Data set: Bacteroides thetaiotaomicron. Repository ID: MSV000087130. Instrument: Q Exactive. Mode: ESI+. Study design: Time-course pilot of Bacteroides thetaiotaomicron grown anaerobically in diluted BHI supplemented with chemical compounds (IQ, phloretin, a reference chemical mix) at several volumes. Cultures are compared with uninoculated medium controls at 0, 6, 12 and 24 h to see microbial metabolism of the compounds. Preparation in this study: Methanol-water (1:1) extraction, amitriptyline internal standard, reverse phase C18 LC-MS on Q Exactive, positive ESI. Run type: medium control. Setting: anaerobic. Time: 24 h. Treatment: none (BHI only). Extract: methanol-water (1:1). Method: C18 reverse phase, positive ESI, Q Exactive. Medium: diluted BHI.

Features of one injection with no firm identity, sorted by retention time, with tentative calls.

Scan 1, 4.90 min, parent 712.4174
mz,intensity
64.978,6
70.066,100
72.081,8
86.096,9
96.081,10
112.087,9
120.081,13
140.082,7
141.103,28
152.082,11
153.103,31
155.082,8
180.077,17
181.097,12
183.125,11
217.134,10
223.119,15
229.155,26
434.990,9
By mass alone: 155.082 C7H11N2O2+, 153.103 C8H13N2O+, 152.082 C7H10N3O+, 141.103 C7H13N2O+, 140.082 C6H10N3O+, 120.081 C8H10N+, 112.087 C5H10N3+, 96.081 C6H10N+, 86.096 C5H12N+, 72.081 C4H10N+, 70.066 C4H8N+. No formula scored well. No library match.

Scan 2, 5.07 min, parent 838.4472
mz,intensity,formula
70.066,100,C4H8N+
86.097,4,
86.983,3,
127.087,9,C6H11N2O+
133.061,4,C4H9N2O3+
155.082,48,C7H11N2O2+
183.150,47,C10H19N2O+
213.087,4,
217.134,19,C13H17N2O+
227.030,3,
230.114,34,C9H16N3O4+
240.172,10,C12H22N3O2+
245.128,13,C14H17N2O2+
246.045,4,
252.135,14,C12H18N3O3+
258.323,3,
337.224,25,
365.219,10,
[M+H]+ of C41H59N9O10; a weak lead is CCC(C)C(NC(=O)C1CCCN1C(=O)CNC(=O)C1CCCN1C(=O)C(Cc1ccccc1)NC(=O)C1CCCN1)C(=O)N1CCCC1C(=O)NC(CC(N)=O)C(=O)O or something close to it. Class: Peptidomimetics. Confidence 0.51.
Structure candidates for C41H59N9O10 [M+H]+, most likely first: CCC(C)C(NC(=O)C1CCCN1C(=O)CNC(=O)C1CCCN1C(=O)C(Cc1ccccc1)NC(=O)C1CCCN1)C(=O)N1CCCC1C(=O)NC(CC(N)=O)C(=O)O, p=0.42 | CC(C)CC(NC(=O)C1CCCN1C(=O)CNC(=O)C1CCCN1C(=O)C(Cc1ccccc1)NC(=O)C1CCCN1)C(=O)N1CCCC1C(=O)NC(CC(N)=O)C(=O)O (in silico), p=0.03 | not listed, p=0.55

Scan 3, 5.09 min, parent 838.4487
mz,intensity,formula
70.065,100,C4H8N+
103.097,5,
120.081,8,C8H10N+
127.087,10,C6H11N2O+
155.082,47,C7H11N2O2+
183.149,64,C10H19N2O+
190.188,5,
206.781,5,
217.134,23,C13H17N2O+
230.114,31,C9H16N3O4+
245.130,8,
252.134,13,C12H18N3O3+
337.225,24,
365.223,7,C23H29N2O2+
377.069,5,C10H13N6O10+
401.920,6,
556.639,5,
618.582,6,
751.891,5,
798.753,5,
[M+H]+ of C41H59N9O10; a weak lead is CCC(C)C(NC(=O)C1CCCN1C(=O)CNC(=O)C1CCCN1C(=O)C(Cc1ccccc1)NC(=O)C1CCCN1)C(=O)N1CCCC1C(=O)NC(CC(N)=O)C(=O)O or something close to it. Class: Peptidomimetics. Confidence 0.51.
Structure candidates for C41H59N9O10 [M+H]+, most likely first: CCC(C)C(NC(=O)C1CCCN1C(=O)CNC(=O)C1CCCN1C(=O)C(Cc1ccccc1)NC(=O)C1CCCN1)C(=O)N1CCCC1C(=O)NC(CC(N)=O)C(=O)O, p=0.42 | CC(C)CC(NC(=O)C1CCCN1C(=O)CNC(=O)C1CCCN1C(=O)C(Cc1ccccc1)NC(=O)C1CCCN1)C(=O)N1CCCC1C(=O)NC(CC(N)=O)C(=O)O (in silico), p=0.03 | not listed, p=0.55

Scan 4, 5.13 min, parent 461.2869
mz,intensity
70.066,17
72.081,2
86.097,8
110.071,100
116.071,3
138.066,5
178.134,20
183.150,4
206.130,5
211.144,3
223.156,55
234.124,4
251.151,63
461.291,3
By mass alone: 138.066 C6H8N3O+, 110.071 C5H8N3+, 86.097 C5H12N+, 70.066 C4H8N+. No formula scored well. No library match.

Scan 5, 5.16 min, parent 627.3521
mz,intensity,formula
70.066,100,C4H8N+
72.081,3,
79.097,2,
86.097,11,C5H12N+
89.967,3,
99.978,3,
120.081,9,C8H10N+
127.087,24,C6H11N2O+
136.066,2,
155.082,38,C7H11N2O2+
183.150,7,C10H19N2O+
217.134,19,C13H17N2O+
229.155,89,C11H21N2O3+
245.129,12,C14H17N2O2+
252.134,5,C12H18N3O3+
286.177,14,C13H24N3O4+
383.230,37,C18H31N4O5+
469.962,3,
522.719,3,
Likely Isoleucine, L-prolyl-phenylalanyl-prolylglycyl-prolyl-, CCC(C)C(NC(=O)C1CCCN1C(=O)CNC(=O)C1CCCN1C(=O)C(Cc1ccccc1)NC(=O)C1CCCN1)C(=O)O or a close isomer (C32H46N6O7, [M+H]+). Class: Polypeptides. Confidence 0.74.
Structure candidates for C32H46N6O7 [M+H]+, most likely first: Isoleucine, L-prolyl-phenylalanyl-prolylglycyl-prolyl-, CCC(C)C(NC(=O)C1CCCN1C(=O)CNC(=O)C1CCCN1C(=O)C(Cc1ccccc1)NC(=O)C1CCCN1)C(=O)O, p=0.74 | not listed, p=0.26

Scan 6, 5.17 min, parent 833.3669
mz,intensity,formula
70.066,100,C4H8N+
72.081,8,C4H10N+
86.097,11,C5H12N+
91.885,10,
91.890,13,
96.122,6,
136.076,41,C8H10NO+
157.098,10,C7H13N2O2+
185.093,20,
185.212,6,
197.129,11,C10H17N2O2+
225.125,11,
260.125,90,C10H18N3O5+
331.786,8,
340.152,16,
397.020,6,
411.190,11,C19H23N8O3+
Composition C37H53N8O14+; not identified further. Class: Polypeptides. A better scan would help confirm this. Confidence 0.94.

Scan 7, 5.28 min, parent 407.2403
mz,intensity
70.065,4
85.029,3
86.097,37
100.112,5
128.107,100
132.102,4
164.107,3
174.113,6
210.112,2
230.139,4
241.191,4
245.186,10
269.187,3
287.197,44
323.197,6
By mass alone: 174.113 C8H16NO3+, 128.107 C7H14NO+, 86.097 C5H12N+. Ranked ion formulas (unconfirmed): C18H35N2O8+ (98% of fragment height). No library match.

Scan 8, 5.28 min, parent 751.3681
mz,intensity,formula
55.055,2,
70.066,100,C4H8N+
72.081,24,C4H10N+
120.081,12,C8H10N+
136.076,21,C8H10NO+
166.086,14,C9H12NO2+
169.134,24,C9H17N2O+
181.098,6,C9H13N2O2+
197.129,15,C10H17N2O2+
209.092,4,C10H13N2O3+
233.129,19,C13H17N2O2+
261.124,14,C14H17N2O3+
263.140,23,C14H19N2O3+
326.172,8,C15H24N3O5+
342.183,2,
360.194,2,
489.234,4,
[M+H]+ of C38H50N6O10; a weak lead is CC(C)C(NC(=O)C1CCCN1C(=O)C(N)Cc1ccc(O)cc1)C(=O)NC(CCC(=O)O)C(=O)N1CCCC1C(=O)NC(Cc1ccccc1)C(=O)O or something close to it. Confidence 0.63.
Structure candidates for C38H50N6O10 [M+H]+, most likely first: CC(C)C(NC(=O)C1CCCN1C(=O)C(N)Cc1ccc(O)cc1)C(=O)NC(CCC(=O)O)C(=O)N1CCCC1C(=O)NC(Cc1ccccc1)C(=O)O, p=0.63 | not listed, p=0.37

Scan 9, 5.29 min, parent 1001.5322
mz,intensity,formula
70.066,91,C4H8N+
72.081,50,C4H10N+
84.045,7,C4H6NO+
86.097,15,C5H12N+
91.887,6,
101.071,10,C4H9N2O+
127.087,11,C6H11N2O+
136.076,100,C8H10NO+
147.044,11,C9H7O2+
155.082,11,C7H11N2O2+
164.034,6,C8H6NO3+
169.134,80,C9H17N2O+
181.097,24,C9H13N2O2+
197.129,66,C10H17N2O2+
209.093,5,C10H13N2O3+
215.140,47,C10H19N2O3+
272.162,13,C13H18N7+
275.103,10,C14H15N2O4+
292.130,21,C14H18N3O4+
304.922,6,
310.214,6,
421.168,8,
528.109,6,
667.651,6,
771.567,5,
Likely CC(C)CC(NC(=O)C(NC(=O)C1CCCN1C(=O)C(CCC(=O)O)NC(=O)C(CCC(N)=O)NC(=O)C(N)Cc1ccc(O)cc1)C(C)C)C(=O)NCC(=O)N1CCCC1C(=O)NC(C(=O)O)C(C)C or a close isomer (C47H72N10O14, [M+H]+). Class: Carboxylic acids and derivatives. Confidence 0.73.
Structure candidates for C47H72N10O14 [M+H]+, most likely first: CC(C)CC(NC(=O)C(NC(=O)C1CCCN1C(=O)C(CCC(=O)O)NC(=O)C(CCC(N)=O)NC(=O)C(N)Cc1ccc(O)cc1)C(C)C)C(=O)NCC(=O)N1CCCC1C(=O)NC(C(=O)O)C(C)C, p=0.73 | not listed, p=0.27

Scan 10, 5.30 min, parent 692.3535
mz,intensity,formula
70.066,100,C4H8N+
84.045,5,C4H6NO+
86.097,11,C5H12N+
91.887,6,
115.086,5,C5H11N2O+
120.081,19,C8H10N+
124.881,5,
127.087,9,C6H11N2O+
138.055,14,C7H8NO2+
155.082,13,C7H11N2O2+
156.144,4,
177.834,5,
205.097,41,C11H13N2O2+
229.155,77,C11H21N2O3+
233.092,37,C12H13N2O3+
235.108,59,C12H15N2O3+
253.118,24,C12H17N2O4+
255.114,11,C15H15N2O2+
263.103,44,C13H15N2O4+
281.113,9,C13H17N2O5+
353.936,5,
380.160,6,C21H22N3O4+
410.171,10,C22H24N3O5+
Ion formula probably C33H50N5O11+. A better scan would help confirm this. Confidence 0.66.

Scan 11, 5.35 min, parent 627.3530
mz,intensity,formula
70.066,100,C4H8N+
72.081,12,C4H10N+
86.097,13,C5H12N+
91.888,12,
120.081,5,C8H10N+
127.087,11,C6H11N2O+
139.936,4,
155.082,17,C7H11N2O2+
183.150,5,C10H19N2O+
217.134,16,C13H17N2O+
229.156,49,C11H21N2O3+
245.129,6,C14H17N2O2+
286.177,7,C13H24N3O4+
302.173,9,
360.001,5,
383.230,20,C18H31N4O5+
Likely Isoleucine, L-prolyl-phenylalanyl-prolylglycyl-prolyl-, CCC(C)C(NC(=O)C1CCCN1C(=O)CNC(=O)C1CCCN1C(=O)C(Cc1ccccc1)NC(=O)C1CCCN1)C(=O)O or a close isomer (C32H46N6O7, [M+H]+). Class: Polypeptides. Confidence 0.73.
Structure candidates for C32H46N6O7 [M+H]+, most likely first: Isoleucine, L-prolyl-phenylalanyl-prolylglycyl-prolyl-, CCC(C)C(NC(=O)C1CCCN1C(=O)CNC(=O)C1CCCN1C(=O)C(Cc1ccccc1)NC(=O)C1CCCN1)C(=O)O, p=0.73 | not listed, p=0.27

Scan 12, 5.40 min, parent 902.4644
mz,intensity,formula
70.066,81,C4H8N+
86.097,8,C5H12N+
91.886,2,
91.891,3,
120.081,53,C8H10N+
125.071,3,
139.087,3,
166.087,3,
167.082,9,C8H11N2O2+
183.149,3,
184.109,10,C8H14N3O2+
195.077,6,C9H11N2O3+
201.124,7,C9H17N2O3+
207.114,3,
212.103,43,C9H14N3O3+
217.098,4,C12H13N2O2+
217.134,3,
220.074,3,
229.155,100,C11H21N2O3+
264.805,3,
309.147,3,
332.126,6,
350.136,7,
440.251,10,
460.233,3,
515.813,3,
[M+H]+ of C42H63N9O13; a weak lead is CCC(C)C(NC(=O)C1CCCN1C(=O)C(CC(N)=O)NC(=O)C1CCCN1C(=O)C(NC(=O)C(CC(=O)O)NC(=O)C(CO)NC(=O)C(N)Cc1ccccc1)C(C)CC)C(=O)O or something close to it. Class: Peptidomimetics. Confidence 0.51.
Structure candidates for C42H63N9O13 [M+H]+, most likely first: CCC(C)C(NC(=O)C1CCCN1C(=O)C(CC(N)=O)NC(=O)C1CCCN1C(=O)C(NC(=O)C(CC(=O)O)NC(=O)C(CO)NC(=O)C(N)Cc1ccccc1)C(C)CC)C(=O)O, p=0.28 | CCC(C)C(NC(=O)C(CC(=O)O)NC(=O)C(CO)NC(=O)C(N)Cc1ccccc1)C(=O)N1CCCC1C(=O)NC(CC(N)=O)C(=O)N1CCCC1C(=O)NC(CC(C)C)C(=O)O (in silico), p=0.03 | not listed, p=0.69

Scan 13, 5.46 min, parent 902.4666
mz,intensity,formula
51.997,6,
70.066,84,C4H8N+
91.887,16,
120.081,51,C8H10N+
167.083,18,C8H11N2O2+
207.115,7,
212.104,35,C9H14N3O3+
229.155,100,C11H21N2O3+
332.122,7,C12H14N9O3+
350.139,9,
440.251,10,
[M+H]+ of C42H63N9O13; a weak lead is CCC(C)C(NC(=O)C1CCCN1C(=O)C(CC(N)=O)NC(=O)C1CCCN1C(=O)C(NC(=O)C(CC(=O)O)NC(=O)C(CO)NC(=O)C(N)Cc1ccccc1)C(C)CC)C(=O)O or something close to it. Class: Peptidomimetics. Confidence 0.51.
Structure candidates for C42H63N9O13 [M+H]+, most likely first: CCC(C)C(NC(=O)C1CCCN1C(=O)C(CC(N)=O)NC(=O)C1CCCN1C(=O)C(NC(=O)C(CC(=O)O)NC(=O)C(CO)NC(=O)C(N)Cc1ccccc1)C(C)CC)C(=O)O, p=0.28 | CCC(C)C(NC(=O)C(CC(=O)O)NC(=O)C(CO)NC(=O)C(N)Cc1ccccc1)C(=O)N1CCCC1C(=O)NC(CC(N)=O)C(=O)N1CCCC1C(=O)NC(CC(C)C)C(=O)O (in silico), p=0.03 | not listed, p=0.69

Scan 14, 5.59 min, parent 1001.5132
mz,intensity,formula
65.884,3,
70.066,100,C4H8N+
91.885,4,
91.890,7,
93.088,4,
98.060,4,C5H8NO+
120.081,23,C8H10N+
123.896,4,
127.087,6,C6H11N2O+
133.061,5,C4H9N2O3+
136.076,30,C8H10NO+
155.082,38,C7H11N2O2+
183.075,4,
183.150,32,C10H19N2O+
213.089,6,C10H9N6+
217.134,12,C13H17N2O+
230.114,34,C9H16N3O4+
233.129,17,C13H17N2O2+
240.171,9,C12H22N3O2+
245.129,6,C14H17N2O2+
252.134,12,C12H18N3O3+
261.124,7,C14H17N2O3+
337.223,17,
427.914,5,
[M+H]+ of C50H68N10O12; a weak lead is CCC(C)C(NC(=O)C1CCCN1C(=O)CNC(=O)C1CCCN1C(=O)C(Cc1ccccc1)NC(=O)C1CCCN1C(=O)C(N)Cc1ccc(O)cc1)C(=O)N1CCCC1C(=O)NC(CC(N)=O)C(=O)O or something close to it. Confidence 0.51.
Structure candidates for C50H68N10O12 [M+H]+, most likely first: CCC(C)C(NC(=O)C1CCCN1C(=O)CNC(=O)C1CCCN1C(=O)C(Cc1ccccc1)NC(=O)C1CCCN1C(=O)C(N)Cc1ccc(O)cc1)C(=O)N1CCCC1C(=O)NC(CC(N)=O)C(=O)O, p=0.41 | not listed, p=0.59

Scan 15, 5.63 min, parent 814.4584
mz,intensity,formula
70.066,32,C4H8N+
72.081,8,C4H10N+
86.097,3,
114.092,7,C6H12NO+
130.051,4,C5H8NO3+
147.077,22,C5H11N2O3+
169.134,11,C9H17N2O+
197.130,2,
212.130,4,
216.124,3,
227.104,9,
227.177,8,C12H23N2O2+
244.130,100,C10H18N3O4+
255.171,5,C13H23N2O3+
293.187,3,
311.197,6,
440.253,3,
Ion formula probably C37H64N7O13+. Confidence 0.80.

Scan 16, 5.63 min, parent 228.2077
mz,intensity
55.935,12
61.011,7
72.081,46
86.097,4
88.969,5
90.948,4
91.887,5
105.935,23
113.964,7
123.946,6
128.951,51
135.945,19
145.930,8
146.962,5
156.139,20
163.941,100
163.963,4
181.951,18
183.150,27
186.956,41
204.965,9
Ion formula probably C12H26N3O+. A better scan would help confirm this. Much of the strong signal is not assigned to this ion.
